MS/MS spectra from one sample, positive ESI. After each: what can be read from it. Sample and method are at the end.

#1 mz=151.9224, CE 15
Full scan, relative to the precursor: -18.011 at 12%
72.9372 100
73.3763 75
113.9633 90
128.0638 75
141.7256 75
Reads as inorganic or metal-containing ion. Confidence 0.80. RT = 878 s

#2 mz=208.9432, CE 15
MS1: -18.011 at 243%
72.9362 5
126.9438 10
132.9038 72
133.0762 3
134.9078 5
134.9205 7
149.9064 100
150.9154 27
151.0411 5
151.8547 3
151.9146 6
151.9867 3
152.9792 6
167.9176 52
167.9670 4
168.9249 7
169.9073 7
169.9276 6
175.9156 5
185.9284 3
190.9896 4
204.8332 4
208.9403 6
Reads as inorganic or metal-containing ion. Confidence 0.80. RT = 874 s

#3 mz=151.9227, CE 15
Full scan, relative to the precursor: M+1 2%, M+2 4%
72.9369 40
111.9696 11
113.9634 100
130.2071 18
Reads as inorganic or metal-containing ion. This scan alone may not settle the call. Confidence 0.72. RT = 869 s

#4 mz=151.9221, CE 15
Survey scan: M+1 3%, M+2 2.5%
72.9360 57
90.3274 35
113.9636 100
Reads as inorganic or metal-containing ion. This scan alone may not settle the call. Confidence 0.76. RT = 894 s

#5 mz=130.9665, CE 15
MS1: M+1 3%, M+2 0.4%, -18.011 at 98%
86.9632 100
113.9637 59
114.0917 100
Reads as inorganic or metal-containing ion. This scan alone may not settle the call. Confidence 0.75. RT = 870 s

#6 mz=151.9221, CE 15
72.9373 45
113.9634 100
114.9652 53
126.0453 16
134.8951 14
Reads as inorganic or metal-containing ion. This scan alone may not settle the call. Confidence 0.78. RT = 885 s

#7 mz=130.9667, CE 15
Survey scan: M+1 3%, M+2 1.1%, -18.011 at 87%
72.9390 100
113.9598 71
Reads as inorganic or metal-containing ion. This scan alone may not settle the call. Confidence 0.77. RT = 877 s

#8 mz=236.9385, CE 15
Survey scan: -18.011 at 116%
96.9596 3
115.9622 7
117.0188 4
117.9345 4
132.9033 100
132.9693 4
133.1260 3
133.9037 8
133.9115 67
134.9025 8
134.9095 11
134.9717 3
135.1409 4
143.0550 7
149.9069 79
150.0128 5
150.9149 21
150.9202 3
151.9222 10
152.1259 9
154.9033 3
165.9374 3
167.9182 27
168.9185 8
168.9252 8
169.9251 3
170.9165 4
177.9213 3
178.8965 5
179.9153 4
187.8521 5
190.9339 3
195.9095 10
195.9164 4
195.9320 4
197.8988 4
Reads as inorganic or metal-containing ion. Confidence 0.80. RT = 883 s

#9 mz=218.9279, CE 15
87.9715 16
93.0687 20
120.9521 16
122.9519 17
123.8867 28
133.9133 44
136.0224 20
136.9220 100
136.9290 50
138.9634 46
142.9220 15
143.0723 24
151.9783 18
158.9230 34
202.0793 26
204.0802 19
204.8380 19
Precursor loses HPO3 to 138.9634, H3PO4 to 120.9521. Formula: undetermined. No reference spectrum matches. RT = 887 s

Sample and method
MS platform: Waters SYNAPT G2-S
